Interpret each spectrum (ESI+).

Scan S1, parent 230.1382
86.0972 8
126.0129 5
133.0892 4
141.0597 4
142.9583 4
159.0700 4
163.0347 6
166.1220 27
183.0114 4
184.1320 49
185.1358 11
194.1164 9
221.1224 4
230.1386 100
Likely formula C11H19NO4 ([M+H]+, ion C11H20NO4+). Class: Carboxylic acids and derivatives. Confidence 0.81. Elutes at 45 s.
Peak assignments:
- 86.0972 = C5H12N+
- 166.1220 = C10H16NO+
- 184.1320 = C10H18NO2+
- 194.1164 = C11H16NO2+
- 230.1386 = precursor

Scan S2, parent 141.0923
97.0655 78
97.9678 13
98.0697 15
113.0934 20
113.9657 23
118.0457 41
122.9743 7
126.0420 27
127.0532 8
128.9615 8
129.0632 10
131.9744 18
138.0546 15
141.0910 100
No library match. No confident formula. Fragments with one fitting formula: 97.0655 C6H9O+. Elutes at 70 s.

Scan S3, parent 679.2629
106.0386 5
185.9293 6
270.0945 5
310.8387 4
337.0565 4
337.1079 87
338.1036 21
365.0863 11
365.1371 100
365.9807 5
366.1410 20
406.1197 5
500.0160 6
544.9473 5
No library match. Ranked ion formulas (unconfirmed): C37H40N2NaO9+ 0.09. Elutes at 112 s.

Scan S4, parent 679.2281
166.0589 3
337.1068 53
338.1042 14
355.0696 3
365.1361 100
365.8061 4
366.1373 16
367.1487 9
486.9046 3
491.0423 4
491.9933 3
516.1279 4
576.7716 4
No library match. Ranked ion formulas (unconfirmed): C38H35N2O10+ 0.08. Elutes at 119 s.

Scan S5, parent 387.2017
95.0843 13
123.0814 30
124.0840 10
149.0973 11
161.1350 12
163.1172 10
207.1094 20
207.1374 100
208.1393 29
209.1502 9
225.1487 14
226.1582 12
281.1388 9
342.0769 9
The ion is C19H31O8+. Elutes at 135 s.

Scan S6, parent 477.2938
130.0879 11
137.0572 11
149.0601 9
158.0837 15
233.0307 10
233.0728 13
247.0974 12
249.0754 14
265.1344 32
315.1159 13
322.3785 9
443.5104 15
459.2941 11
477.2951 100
Best ion formula, uncertain: C26H41N2O6+. This scan alone may not settle the call. Elutes at 149 s.

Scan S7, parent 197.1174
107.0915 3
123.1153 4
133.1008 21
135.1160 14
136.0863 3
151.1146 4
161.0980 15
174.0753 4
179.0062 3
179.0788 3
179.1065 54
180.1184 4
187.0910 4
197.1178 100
Likely Loliolide, CC1(C)CC(O)CC2(C)OC(=O)C=C12 (C11H16O3, [M+H]+). Class: Benzofurans. This scan alone may not settle the call. Confidence 0.79. Elutes at 163 s.
Possible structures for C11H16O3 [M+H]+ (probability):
- Loliolide, CC1(C)CC(O)CC2(C)OC(=O)C=C12, p=0.79
- something else, p=0.21
Peak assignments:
- 133.1008 = C10H13+
- 135.1160 = C10H15+
- 179.1065 = C11H15O2+
- 197.1178 = precursor

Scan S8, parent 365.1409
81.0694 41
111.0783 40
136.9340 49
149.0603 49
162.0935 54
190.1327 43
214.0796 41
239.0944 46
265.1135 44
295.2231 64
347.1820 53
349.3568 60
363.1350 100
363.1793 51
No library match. No confident formula. Fragments with one fitting formula: 81.0694 C6H9+. Elutes at 175 s.

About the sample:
Source: Homo sapiens
Acquired on: maXis
Material: feces
Study: Danone fermentation study
